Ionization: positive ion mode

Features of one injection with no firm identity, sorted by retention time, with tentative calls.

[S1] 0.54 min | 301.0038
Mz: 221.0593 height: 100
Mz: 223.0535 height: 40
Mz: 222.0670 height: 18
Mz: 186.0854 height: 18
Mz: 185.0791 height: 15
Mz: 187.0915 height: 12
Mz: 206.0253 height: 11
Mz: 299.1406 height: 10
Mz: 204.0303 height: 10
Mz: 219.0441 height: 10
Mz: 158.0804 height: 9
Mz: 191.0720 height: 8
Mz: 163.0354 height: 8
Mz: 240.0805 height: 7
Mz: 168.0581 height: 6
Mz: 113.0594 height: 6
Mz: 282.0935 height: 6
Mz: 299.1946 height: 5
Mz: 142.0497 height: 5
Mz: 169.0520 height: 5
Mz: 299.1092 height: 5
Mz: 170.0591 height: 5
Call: No confident match or formula.

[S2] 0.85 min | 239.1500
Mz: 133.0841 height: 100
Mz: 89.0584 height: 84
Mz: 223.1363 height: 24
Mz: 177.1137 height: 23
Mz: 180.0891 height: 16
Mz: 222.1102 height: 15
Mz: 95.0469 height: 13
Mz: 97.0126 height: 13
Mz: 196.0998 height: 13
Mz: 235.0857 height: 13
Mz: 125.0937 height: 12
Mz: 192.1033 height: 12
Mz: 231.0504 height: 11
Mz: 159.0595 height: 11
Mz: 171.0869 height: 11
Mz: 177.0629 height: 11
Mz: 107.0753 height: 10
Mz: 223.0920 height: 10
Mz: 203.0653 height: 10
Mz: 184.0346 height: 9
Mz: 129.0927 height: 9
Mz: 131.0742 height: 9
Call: The ion is C10H23O6+. A better scan would help confirm this.

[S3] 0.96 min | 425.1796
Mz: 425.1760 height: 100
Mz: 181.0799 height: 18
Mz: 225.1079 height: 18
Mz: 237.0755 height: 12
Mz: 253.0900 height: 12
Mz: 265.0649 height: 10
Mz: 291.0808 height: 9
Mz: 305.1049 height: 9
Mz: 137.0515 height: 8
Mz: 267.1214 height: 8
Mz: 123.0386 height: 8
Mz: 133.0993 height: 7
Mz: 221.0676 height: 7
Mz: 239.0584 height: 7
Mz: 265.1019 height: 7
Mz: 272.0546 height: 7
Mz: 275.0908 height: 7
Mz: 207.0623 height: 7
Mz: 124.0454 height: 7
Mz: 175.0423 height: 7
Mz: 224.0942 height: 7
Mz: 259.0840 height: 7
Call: Tentative composition C19H30NaO9+. Another ion of the same compound would help confirm this.

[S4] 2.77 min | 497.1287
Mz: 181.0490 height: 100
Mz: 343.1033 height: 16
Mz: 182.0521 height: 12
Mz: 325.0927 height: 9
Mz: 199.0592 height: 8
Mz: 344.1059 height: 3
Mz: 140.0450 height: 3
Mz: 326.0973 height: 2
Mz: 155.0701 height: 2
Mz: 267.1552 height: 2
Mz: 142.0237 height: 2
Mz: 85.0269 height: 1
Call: Tentatively COc1cc(C(=O)OCC2OC(Oc3cc(C(=O)O)ccc3O)C(O)C(O)C2O)cc(OC)c1O or a related isomer (C22H24O13, [M+H]+). Likely class: Tannins. A better scan would help confirm this. Confidence 0.52.
Annotated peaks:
- m/z 181.0490 C9H9O4+
- m/z 199.0592 C9H11O5+

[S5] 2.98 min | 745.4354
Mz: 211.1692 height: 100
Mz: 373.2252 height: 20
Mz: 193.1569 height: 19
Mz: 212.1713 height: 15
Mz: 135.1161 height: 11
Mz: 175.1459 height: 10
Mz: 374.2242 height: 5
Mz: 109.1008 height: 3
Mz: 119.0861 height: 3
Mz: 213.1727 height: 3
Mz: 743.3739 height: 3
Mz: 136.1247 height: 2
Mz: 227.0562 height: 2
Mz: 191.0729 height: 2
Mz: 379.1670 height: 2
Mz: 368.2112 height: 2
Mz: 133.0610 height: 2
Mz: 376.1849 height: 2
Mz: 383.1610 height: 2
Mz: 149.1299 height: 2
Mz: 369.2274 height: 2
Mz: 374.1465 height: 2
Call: Tentative composition C38H65O14+. Confidence 0.88.
Structure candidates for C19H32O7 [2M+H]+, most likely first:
- 0.14 CC1=CC(=O)CC(C)(C)C1CCC(C)OC1OC(CO)C(O)C(O)C1O
- 0.86 none of these
Annotated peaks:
- m/z 135.1161 C10H15+
- m/z 193.1569 C13H21O+
- m/z 211.1692 C13H23O2+

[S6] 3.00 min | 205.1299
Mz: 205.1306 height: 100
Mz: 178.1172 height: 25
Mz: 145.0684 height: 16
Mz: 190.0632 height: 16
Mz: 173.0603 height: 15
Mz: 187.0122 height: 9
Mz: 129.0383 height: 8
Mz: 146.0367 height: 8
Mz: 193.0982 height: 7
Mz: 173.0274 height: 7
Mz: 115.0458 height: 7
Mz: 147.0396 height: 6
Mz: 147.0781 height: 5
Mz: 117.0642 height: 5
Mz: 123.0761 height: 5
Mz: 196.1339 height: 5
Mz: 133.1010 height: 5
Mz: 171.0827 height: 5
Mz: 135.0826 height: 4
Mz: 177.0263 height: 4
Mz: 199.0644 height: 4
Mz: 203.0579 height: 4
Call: Precursor loses HCN to 178.1172.

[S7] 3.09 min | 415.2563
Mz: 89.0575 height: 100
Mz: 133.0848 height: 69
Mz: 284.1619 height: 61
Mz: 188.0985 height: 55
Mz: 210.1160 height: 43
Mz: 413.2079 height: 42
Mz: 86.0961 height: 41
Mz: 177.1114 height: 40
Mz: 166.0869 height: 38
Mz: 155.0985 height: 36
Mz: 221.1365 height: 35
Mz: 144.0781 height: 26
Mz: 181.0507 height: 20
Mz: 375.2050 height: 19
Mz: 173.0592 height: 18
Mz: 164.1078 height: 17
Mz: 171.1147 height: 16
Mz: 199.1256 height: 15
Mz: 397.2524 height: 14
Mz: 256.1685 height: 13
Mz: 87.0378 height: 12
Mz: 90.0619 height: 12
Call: Ion C19H35N4O6+, likely [M+H]+ of C19H34N4O6; structure open. A better scan would help confirm this. Confidence 0.84.
Annotated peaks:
- m/z 86.0961 C5H12N+
- m/z 133.0848 C6H13O3+
- m/z 173.0592 C11H9O2+
- m/z 177.1114 C8H17O4+
- m/z 221.1365 C10H21O5+ loss of C9H14N4O
- m/z 256.1685 C17H22NO+ loss of C2H13N3O5

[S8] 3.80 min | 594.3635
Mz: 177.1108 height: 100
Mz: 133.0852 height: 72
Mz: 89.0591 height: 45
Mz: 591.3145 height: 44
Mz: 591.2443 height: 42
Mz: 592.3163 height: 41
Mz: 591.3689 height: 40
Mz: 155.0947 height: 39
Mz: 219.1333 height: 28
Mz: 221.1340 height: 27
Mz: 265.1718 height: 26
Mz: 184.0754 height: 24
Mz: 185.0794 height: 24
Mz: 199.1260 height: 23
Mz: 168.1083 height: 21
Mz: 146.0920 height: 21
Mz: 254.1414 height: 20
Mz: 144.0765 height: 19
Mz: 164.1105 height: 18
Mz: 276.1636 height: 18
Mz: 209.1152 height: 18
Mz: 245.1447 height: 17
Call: By mass alone: 133.0852 C6H13O3+, 89.0591 C4H9O2+. Often a marker: 133.0852 (polyethylene glycol unit), 89.0591 (polyethylene glycol unit); isomers are possible.

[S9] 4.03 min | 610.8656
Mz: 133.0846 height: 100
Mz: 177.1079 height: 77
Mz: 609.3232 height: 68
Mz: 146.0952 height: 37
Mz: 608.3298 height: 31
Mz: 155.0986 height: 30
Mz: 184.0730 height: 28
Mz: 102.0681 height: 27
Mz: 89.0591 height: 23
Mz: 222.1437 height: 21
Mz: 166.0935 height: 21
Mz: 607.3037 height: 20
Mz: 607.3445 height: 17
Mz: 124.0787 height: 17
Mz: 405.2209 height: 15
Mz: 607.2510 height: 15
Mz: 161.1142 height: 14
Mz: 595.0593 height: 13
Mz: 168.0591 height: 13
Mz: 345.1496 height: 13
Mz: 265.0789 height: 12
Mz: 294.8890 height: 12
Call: By mass alone: 146.0952 C10H12N+, 89.0591 C4H9O2+. Often a marker: 89.0591 (polyethylene glycol unit); isomers are possible.

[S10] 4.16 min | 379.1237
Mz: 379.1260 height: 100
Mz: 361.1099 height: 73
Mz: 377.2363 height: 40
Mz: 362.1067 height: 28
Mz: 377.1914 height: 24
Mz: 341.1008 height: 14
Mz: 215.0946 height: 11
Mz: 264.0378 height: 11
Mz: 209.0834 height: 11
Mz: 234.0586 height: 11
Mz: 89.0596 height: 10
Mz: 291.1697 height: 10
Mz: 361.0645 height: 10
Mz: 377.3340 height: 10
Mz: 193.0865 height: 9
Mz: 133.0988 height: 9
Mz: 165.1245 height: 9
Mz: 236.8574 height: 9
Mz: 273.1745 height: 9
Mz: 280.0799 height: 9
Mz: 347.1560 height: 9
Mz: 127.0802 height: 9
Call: By mass alone: 89.0596 C4H9O2+.

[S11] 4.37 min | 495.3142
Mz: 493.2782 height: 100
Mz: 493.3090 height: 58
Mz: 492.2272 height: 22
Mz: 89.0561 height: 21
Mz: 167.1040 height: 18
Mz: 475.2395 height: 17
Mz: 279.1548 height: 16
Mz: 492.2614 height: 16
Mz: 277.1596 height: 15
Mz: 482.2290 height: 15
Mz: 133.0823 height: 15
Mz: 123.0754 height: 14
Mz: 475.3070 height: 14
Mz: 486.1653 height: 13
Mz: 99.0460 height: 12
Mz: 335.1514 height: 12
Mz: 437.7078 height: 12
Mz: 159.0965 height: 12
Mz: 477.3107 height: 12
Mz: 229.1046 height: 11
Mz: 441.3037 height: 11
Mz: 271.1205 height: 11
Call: Precursor loses HF to 475.3070.

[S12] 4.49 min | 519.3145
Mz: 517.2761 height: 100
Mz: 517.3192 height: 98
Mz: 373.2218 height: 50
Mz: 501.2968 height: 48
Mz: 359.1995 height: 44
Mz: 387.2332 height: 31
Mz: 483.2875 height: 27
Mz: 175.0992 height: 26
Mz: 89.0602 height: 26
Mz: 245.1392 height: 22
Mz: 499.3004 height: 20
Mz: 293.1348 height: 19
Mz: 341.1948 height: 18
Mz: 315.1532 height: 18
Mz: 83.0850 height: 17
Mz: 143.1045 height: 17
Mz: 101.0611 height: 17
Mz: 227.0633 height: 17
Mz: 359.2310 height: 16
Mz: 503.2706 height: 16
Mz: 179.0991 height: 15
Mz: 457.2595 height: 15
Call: By mass alone: 83.0850 C6H11+.

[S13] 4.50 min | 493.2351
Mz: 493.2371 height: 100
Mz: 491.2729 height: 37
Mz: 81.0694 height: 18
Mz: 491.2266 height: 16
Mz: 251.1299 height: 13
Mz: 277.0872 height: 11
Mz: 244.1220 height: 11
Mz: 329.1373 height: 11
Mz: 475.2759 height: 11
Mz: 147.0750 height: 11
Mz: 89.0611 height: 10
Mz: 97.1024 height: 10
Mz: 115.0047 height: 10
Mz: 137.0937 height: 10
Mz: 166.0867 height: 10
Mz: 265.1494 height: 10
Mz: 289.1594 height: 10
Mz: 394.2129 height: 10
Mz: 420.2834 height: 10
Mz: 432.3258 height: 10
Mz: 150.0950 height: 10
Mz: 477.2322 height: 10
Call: By mass alone: 147.0750 C5H11N2O3+, 81.0694 C6H9+.

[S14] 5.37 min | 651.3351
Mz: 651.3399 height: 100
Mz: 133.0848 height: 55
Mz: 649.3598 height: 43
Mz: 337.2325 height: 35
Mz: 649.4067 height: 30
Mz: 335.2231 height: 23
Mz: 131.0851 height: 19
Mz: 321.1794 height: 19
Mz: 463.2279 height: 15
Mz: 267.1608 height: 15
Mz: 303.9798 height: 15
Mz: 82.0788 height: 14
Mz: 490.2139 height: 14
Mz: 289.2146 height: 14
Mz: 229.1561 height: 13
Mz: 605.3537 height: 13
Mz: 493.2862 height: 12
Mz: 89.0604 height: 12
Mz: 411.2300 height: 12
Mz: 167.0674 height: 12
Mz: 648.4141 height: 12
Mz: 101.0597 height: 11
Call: By mass alone: 131.0851 C10H11+, 101.0597 C5H9O2+.

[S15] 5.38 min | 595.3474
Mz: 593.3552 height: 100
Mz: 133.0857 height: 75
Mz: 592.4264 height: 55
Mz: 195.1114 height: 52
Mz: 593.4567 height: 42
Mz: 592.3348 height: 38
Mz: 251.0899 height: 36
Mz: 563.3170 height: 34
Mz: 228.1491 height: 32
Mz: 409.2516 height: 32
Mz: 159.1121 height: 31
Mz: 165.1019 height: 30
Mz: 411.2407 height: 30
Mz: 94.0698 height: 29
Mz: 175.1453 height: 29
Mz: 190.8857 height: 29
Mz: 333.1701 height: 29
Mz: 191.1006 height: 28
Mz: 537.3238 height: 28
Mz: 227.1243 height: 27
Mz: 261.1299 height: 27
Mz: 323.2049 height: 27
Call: Precursor loses CH4O to 563.3170. By mass alone: 165.1019 C9H13N2O+, 159.1121 C7H15N2O2+, 133.0857 C6H13O3+. Often a marker: 133.0857 (polyethylene glycol unit); isomers are possible.

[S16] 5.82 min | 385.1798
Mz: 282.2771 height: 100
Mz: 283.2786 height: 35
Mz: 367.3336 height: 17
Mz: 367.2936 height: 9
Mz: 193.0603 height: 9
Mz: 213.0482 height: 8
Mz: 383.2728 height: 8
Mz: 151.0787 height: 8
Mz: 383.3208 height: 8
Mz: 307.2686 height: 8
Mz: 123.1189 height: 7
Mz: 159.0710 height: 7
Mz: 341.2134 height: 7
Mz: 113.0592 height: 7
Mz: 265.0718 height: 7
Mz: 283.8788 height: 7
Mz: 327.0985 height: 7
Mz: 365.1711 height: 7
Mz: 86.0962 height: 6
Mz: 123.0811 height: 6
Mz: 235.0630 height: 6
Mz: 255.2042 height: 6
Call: By mass alone: 113.0592 C6H9O2+, 86.0962 C5H12N+.

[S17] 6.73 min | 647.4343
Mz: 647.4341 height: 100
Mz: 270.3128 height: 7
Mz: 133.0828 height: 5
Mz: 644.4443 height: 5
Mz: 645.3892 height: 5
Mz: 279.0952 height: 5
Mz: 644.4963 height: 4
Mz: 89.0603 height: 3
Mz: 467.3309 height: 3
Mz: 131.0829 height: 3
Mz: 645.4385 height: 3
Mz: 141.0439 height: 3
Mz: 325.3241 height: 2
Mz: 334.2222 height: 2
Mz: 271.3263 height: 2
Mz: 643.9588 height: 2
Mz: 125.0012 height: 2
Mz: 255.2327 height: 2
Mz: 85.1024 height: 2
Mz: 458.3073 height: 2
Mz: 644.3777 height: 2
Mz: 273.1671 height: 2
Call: By mass alone: 141.0439 C9H5N2+.

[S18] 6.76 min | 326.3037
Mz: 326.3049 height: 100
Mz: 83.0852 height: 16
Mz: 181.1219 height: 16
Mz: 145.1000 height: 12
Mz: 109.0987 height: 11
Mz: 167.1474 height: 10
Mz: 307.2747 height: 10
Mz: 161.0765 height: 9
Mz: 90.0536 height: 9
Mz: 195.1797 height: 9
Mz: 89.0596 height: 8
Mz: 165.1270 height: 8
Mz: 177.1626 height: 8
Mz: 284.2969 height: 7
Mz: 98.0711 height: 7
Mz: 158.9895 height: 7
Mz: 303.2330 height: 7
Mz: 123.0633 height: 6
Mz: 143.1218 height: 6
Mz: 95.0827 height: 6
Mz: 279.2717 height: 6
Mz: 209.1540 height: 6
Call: Tentative composition C20H40NO2+. A better scan would help confirm this.

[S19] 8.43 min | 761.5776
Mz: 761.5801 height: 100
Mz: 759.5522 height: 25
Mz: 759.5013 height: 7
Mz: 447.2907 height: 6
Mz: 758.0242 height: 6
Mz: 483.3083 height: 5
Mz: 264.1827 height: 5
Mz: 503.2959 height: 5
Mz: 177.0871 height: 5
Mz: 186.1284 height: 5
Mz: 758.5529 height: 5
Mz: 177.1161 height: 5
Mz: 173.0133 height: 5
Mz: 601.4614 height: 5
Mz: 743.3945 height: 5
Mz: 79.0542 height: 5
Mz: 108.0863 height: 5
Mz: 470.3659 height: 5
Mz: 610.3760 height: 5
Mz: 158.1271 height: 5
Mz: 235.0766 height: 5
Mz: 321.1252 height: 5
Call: By mass alone: 79.0542 C6H7+.
